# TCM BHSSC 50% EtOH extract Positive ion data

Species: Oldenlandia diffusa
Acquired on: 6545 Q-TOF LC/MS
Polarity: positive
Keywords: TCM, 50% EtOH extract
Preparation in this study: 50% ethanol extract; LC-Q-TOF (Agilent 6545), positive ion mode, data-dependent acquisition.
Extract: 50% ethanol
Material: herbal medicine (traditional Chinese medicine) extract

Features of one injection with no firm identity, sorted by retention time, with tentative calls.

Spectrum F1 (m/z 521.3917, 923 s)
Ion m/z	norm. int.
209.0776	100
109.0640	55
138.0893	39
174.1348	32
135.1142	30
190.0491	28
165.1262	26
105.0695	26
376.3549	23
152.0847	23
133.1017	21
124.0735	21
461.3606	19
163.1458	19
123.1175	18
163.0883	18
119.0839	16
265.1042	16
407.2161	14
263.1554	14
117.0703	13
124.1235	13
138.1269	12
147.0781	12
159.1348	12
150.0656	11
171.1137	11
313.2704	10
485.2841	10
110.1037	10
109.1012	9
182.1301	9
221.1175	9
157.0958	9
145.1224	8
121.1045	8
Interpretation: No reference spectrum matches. Formula: undetermined. Small ions: 123.1175 C9H15+, 117.0703 C9H9+, 109.1012 C8H13+, 105.0695 C8H9+.

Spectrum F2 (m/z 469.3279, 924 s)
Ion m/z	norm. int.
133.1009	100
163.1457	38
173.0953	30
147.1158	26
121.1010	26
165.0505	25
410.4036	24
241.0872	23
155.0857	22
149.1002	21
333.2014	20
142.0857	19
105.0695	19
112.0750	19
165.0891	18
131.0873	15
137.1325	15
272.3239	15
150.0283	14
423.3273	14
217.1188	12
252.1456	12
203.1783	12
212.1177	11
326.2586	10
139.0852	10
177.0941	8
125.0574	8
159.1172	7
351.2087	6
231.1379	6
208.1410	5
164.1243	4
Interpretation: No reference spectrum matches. Formula: undetermined. Small ions: 159.1172 C12H15+, 155.0857 C12H11+, 137.1325 C10H17+, 105.0695 C8H9+.

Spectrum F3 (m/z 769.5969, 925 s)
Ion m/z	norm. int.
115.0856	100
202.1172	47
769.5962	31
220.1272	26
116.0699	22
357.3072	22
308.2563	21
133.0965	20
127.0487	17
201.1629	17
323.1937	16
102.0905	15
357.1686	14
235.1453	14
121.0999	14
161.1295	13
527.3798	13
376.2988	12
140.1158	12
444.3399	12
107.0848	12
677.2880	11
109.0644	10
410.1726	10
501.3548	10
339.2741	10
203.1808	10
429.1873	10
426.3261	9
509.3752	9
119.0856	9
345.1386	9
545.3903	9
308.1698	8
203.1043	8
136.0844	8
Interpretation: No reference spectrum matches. Formula: undetermined. Small ions: 119.0856 C9H11+, 116.0699 C5H10NO2+, 115.0856 C5H11N2O+.

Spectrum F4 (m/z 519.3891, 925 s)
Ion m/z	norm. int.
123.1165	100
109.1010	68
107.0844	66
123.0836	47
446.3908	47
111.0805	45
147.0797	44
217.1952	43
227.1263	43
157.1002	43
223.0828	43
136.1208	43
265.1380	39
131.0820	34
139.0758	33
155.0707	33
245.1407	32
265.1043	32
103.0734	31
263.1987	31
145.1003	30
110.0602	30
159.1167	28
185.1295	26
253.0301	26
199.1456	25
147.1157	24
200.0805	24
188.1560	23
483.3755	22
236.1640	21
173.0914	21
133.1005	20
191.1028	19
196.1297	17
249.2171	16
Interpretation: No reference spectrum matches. Formula: undetermined. Small ions: 159.1167 C12H15+, 123.1165 C9H15+, 109.1010 C8H13+.

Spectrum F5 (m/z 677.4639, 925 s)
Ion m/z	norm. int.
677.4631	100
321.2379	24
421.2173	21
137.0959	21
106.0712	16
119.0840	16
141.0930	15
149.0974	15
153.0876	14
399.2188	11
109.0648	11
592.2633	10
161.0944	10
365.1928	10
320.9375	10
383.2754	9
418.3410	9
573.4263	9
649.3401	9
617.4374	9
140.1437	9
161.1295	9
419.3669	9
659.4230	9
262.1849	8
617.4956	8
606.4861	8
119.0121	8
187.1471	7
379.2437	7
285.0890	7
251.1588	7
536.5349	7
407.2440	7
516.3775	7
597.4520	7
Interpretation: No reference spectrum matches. Formula: undetermined. Losses from the precursor: C2H4O2 to 617.4374. Small ions: 140.1437 C9H18N+.

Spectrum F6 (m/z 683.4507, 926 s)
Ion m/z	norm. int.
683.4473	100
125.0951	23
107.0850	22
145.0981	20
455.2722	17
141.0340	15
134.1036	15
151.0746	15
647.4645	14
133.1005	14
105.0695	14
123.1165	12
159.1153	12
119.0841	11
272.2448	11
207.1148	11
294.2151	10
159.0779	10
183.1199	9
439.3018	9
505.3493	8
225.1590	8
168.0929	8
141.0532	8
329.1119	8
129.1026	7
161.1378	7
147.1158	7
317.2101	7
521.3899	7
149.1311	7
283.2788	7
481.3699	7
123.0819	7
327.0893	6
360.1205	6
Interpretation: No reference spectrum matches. Formula: undetermined. Small ions: 161.1378 C6H17N4O+, 123.1165 C9H15+, 107.0850 C8H11+, 105.0695 C8H9+.

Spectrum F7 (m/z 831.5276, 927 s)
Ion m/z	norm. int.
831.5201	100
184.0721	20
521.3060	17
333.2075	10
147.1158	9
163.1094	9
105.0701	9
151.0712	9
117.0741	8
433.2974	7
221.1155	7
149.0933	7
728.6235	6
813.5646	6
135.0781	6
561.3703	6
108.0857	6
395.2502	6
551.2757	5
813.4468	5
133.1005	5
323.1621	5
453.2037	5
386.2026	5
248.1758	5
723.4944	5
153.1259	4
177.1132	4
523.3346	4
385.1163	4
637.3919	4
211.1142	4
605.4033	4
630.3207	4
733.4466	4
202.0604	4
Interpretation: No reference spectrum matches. Formula: undetermined. Small ions: 105.0701 C8H9+.

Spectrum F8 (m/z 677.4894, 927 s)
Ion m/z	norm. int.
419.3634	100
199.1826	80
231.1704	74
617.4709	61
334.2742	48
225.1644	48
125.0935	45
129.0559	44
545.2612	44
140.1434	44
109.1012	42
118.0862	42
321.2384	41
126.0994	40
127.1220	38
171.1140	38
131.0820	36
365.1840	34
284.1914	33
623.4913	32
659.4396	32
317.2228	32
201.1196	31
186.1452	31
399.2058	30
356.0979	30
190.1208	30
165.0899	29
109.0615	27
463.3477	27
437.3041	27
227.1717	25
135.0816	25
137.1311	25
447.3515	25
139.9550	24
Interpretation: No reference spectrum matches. Formula: undetermined. Small ions: 140.1434 C9H18N+, 127.1220 C7H15N2+, 118.0862 C5H12NO2+, 109.1012 C8H13+.
